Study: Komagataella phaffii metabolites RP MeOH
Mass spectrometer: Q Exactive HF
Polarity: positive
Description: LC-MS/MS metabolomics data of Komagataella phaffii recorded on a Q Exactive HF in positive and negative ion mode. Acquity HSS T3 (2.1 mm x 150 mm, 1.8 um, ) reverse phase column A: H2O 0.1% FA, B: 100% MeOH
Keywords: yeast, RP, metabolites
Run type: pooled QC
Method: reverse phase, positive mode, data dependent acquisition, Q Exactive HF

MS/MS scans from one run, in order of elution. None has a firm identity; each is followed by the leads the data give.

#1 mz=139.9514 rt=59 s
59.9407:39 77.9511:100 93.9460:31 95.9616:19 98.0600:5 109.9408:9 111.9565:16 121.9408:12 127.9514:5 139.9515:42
Reads as inorganic or metal-containing ion. Confidence 0.80.

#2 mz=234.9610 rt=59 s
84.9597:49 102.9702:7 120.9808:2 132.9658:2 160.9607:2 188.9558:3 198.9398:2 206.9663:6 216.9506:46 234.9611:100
Reads as inorganic or metal-containing ion. Confidence 0.80.

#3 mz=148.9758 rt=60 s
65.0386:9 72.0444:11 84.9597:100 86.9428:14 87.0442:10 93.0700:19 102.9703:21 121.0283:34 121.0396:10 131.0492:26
Likely calcium adduct ion: CaC2H5O5+. This scan alone may not settle the call. Confidence 0.72.

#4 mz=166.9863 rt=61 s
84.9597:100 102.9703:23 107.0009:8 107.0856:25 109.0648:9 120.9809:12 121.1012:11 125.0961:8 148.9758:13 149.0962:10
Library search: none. Formula: undetermined. Precursor loses H2O to 148.9758, CH2O2 to 120.9809, CH2O2 + H2O to 102.9703.

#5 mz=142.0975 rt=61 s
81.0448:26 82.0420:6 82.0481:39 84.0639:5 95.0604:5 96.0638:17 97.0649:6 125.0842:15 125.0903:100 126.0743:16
Ion formula probably C6H12N3O+. Some main peaks are unassigned, so the spectrum may be mixed.

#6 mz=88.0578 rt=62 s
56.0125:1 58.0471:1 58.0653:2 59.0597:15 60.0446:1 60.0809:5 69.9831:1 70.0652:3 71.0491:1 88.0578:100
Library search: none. Formula: undetermined.

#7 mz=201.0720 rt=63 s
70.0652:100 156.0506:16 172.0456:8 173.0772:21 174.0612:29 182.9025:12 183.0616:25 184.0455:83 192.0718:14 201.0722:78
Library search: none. Formula: undetermined. Precursor loses NH3 to 184.0455, H2O to 183.0616, HCN to 174.0612, CO to 173.0772.

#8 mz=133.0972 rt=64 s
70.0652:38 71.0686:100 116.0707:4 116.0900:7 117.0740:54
Likely formula C5H12N2O2 ([M+H]+, ion C5H13N2O2+). Some main peaks are unassigned, so the spectrum may be mixed.

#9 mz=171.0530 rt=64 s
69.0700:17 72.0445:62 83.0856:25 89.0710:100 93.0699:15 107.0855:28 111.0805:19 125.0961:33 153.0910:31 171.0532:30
Likely formula C5H12N2O2 ([M+K]+, ion C5H12KN2O2+). Class: Carboxylic acids and derivatives. This ion alone may not settle the call. Confidence 0.73.
Peak formulas, by exact mass: 69.0700: C5H9+; 72.0445: C3H6NO+ (C2H6KNO lost); 89.0710: C3H9N2O+ (C2H3KO lost); 171.0532: precursor

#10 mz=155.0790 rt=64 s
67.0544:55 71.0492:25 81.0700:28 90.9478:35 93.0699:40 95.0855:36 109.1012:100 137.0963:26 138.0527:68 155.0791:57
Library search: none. Formula: undetermined. Precursor loses NH3 to 138.0527. Small ions: 71.0492 C4H7O+.

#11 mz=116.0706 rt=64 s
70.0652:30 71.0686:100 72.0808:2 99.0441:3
Likely formula C5H9NO2 ([M+H]+, ion C5H10NO2+). Some main peaks are unassigned, so the spectrum may be mixed.

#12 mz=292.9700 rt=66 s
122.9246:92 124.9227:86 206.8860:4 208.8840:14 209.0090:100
Reads as inorganic or metal-containing ion. Confidence 0.80.

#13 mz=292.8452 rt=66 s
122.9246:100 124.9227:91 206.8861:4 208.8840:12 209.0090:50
Reads as inorganic or metal-containing ion. Confidence 0.80.

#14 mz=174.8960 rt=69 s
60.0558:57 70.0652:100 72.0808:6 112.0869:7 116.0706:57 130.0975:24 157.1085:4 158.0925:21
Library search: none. Formula: undetermined.

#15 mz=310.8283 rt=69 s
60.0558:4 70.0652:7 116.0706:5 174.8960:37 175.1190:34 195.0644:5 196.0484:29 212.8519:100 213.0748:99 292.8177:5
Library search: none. Formula: undetermined. Precursor loses H3PO4 to 212.8519. Small ions: 70.0652 C4H8N+.

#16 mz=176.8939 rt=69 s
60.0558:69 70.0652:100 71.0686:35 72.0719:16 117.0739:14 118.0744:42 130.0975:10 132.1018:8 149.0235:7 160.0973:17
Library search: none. Formula: undetermined.

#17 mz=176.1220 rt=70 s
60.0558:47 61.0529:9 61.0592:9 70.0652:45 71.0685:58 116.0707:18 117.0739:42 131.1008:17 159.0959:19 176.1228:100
The ion is C6H15N4O2+. The selected precursor is its M+1 isotope peak.

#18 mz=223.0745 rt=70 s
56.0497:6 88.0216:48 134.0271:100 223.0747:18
[M+H]+ of C7H14N2O4S, probably Cystathionine, NC(CCSCC(N)C(=O)O)C(=O)O. Class: Carboxylic acids and derivatives. Confidence 0.90.
Structure candidates for C7H14N2O4S [M+H]+, most likely first: Cystathionine, NC(CCSCC(N)C(=O)O)C(=O)O 90%; none of these 10%
Peak formulas, by exact mass: 56.0497: C3H6N+; 88.0216: C3H6NS+; 134.0271: C4H8NO2S+ (C3H7NO2 lost); 223.0747: precursor

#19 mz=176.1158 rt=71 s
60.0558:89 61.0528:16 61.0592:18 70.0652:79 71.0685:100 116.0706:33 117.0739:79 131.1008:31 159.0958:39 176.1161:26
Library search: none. Formula: undetermined. Small ions: 116.0706 C5H10NO2+, 70.0652 C4H8N+. Possible markers: 70.0652 (proline immonium).

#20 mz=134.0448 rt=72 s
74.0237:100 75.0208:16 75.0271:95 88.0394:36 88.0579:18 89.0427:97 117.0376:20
[M+H]+ of C4H7NO4, probably Aspartic acid, NC(CC(=O)O)C(=O)O. Some main peaks are unassigned, so the spectrum may be mixed.

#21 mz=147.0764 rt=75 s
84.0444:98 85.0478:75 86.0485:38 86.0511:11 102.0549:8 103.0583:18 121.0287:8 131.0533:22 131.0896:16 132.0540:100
The ion is C5H11N2O3+.

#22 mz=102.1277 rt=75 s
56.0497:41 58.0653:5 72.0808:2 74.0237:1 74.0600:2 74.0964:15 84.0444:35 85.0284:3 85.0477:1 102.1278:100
The ion is C6H16N+.

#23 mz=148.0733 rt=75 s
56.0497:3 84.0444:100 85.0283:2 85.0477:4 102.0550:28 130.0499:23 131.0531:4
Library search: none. Formula: undetermined. Small ions: 102.0550 C4H8NO2+, 84.0444 C4H6NO+. Possible markers: 84.0444 (glutamate or glutamine fragment).

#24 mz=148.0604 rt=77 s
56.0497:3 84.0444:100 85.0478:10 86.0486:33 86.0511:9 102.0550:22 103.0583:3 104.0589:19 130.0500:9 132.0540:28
[M+H]+ of C5H9NO4, probably glutamic acid, NC(CCC(=O)O)C(=O)O. Class: Carboxylic acids and derivatives. Confidence 0.84.
Structure candidates for C5H9NO4 [M+H]+, most likely first: glutamic acid, NC(CCC(=O)O)C(=O)O 84%; none of these 16%
Peak formulas, by exact mass: 84.0444: C4H6NO+ (CH2O2 + H2O lost); 102.0550: C4H8NO2+ (CH2O2 lost); 130.0500: C5H8NO3+ (H2O lost)

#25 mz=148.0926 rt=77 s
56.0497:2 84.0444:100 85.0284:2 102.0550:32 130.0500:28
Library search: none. Formula: undetermined.

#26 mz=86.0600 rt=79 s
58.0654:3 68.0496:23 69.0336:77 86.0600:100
Tentatively 2-Pyrrolidinone, OC1=NCCC1 or a related isomer (C4H7NO, [M+H]+). Confidence 0.67.
Structure candidates, most likely first: 2-Pyrrolidinone, OC1=NCCC1 as [M+H]+ 33%; gamma-Aminobutyric acid, NCCCC(=O)O as [M+H-H2O]+ 5%; none of these 62%
Peak formulas, by exact mass: 68.0496: C4H6N+ (H2O lost); 69.0336: C4H5O+ (NH3 lost); 86.0600: precursor

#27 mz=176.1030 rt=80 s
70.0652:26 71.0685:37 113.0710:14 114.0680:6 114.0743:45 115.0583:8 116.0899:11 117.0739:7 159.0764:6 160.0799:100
[M+H]+ of C6H13N3O3, probably Citrulline, NC(=O)NCCCC(N)C(=O)O. Some main peaks are unassigned, so the spectrum may be mixed.

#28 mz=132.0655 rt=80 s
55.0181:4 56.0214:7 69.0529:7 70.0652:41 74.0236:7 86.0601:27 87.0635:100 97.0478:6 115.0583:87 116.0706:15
Likely formula C5H9NO3 ([M+H]+, ion C5H10NO3+). Some main peaks are unassigned, so the spectrum may be mixed.

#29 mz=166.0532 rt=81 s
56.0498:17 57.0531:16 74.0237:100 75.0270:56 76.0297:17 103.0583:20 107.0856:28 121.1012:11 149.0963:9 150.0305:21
[M+H]+ of C5H11NO3S, probably Methionine sulfoxide, C[S+]([O-])CCC(N)C(=O)O. Class: Carboxylic acids and derivatives. This scan alone may not settle the call. Confidence 0.73.
Structure candidates for C5H11NO3S [M+H]+, most likely first: Methionine sulfoxide, C[S+]([O-])CCC(N)C(=O)O 73%; none of these 27%
Peak formulas, by exact mass: 56.0498: C3H6N+; 74.0237: C2H4NO2+ (C3H8OS lost); 75.0270: C3H7S+ (C2H5NO3 lost)

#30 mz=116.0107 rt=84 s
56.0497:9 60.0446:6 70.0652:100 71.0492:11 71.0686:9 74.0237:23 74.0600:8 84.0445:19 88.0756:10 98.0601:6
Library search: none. Formula: undetermined.

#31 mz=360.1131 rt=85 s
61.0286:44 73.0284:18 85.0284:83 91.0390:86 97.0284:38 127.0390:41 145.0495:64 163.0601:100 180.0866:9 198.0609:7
Likely formula C11H18O12 ([M+NH4]+, ion C11H22NO12+). Confidence 0.83.
Peak formulas, by exact mass: 61.0286: C2H5O2+; 73.0284: C3H5O2+; 85.0284: C4H5O2+; 91.0390: C3H7O3+; 97.0284: C5H5O2+; 127.0390: C6H7O3+; 145.0495: C6H9O4+; 163.0601: C6H11O5+; 180.0866: C6H14NO5+; 198.0609: C5H12NO7+

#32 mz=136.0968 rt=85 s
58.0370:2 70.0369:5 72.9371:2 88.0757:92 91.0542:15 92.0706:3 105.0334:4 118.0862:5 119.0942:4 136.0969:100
Likely formula C5H13NO3 ([M+H]+, ion C5H14NO3+). Confidence 0.74.
Peak formulas, by exact mass: 88.0757: C4H10NO+ (CH4O2 lost); 118.0862: C5H12NO2+ (H2O lost); 136.0969: precursor

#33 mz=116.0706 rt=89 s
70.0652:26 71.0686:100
The ion is C5H10NO2+. May be an in-source fragment. Some main peaks are unassigned, so the spectrum may be mixed.

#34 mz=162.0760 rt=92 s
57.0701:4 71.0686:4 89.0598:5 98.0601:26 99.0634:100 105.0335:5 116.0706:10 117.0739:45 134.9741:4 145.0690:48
Likely formula C6H11NO4 ([M+H]+, ion C6H12NO4+). Some main peaks are unassigned, so the spectrum may be mixed.
